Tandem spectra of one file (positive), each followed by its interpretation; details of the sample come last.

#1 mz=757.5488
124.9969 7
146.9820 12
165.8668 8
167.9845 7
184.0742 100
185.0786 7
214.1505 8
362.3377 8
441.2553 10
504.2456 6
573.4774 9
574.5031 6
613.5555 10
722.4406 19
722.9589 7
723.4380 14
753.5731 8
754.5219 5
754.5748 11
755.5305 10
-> C41H78N2O8P+; most likely C41H74NO8P as [M+NH4]+. No structure assigned. RT 53.6 min.

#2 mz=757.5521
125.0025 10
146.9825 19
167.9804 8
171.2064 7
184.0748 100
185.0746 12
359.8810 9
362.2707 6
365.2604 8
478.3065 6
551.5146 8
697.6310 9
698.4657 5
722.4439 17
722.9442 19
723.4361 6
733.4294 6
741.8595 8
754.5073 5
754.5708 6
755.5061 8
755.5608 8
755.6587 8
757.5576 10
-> Fragments: 362.2707 C22H36NO3+, 146.9825 C4H4O4P+. Tentative composition C41H78N2O8P+. RT 53.8 min.

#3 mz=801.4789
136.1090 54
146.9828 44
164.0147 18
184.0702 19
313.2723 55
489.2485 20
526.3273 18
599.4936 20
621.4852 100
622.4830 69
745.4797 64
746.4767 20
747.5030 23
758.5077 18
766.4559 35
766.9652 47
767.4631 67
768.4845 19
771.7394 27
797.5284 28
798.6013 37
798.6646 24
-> Tentative composition C42H76KNaO8P+. Another ion of the same compound would help confirm this. RT 53.8 min.

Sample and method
Source: Homo sapiens
MS platform: maXis
Study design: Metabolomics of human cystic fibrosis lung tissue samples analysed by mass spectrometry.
This injection: method: maXis instrument; clinical group: cystic fibrosis; material: lung tissue
Title: CysticFibrosis LungTissue
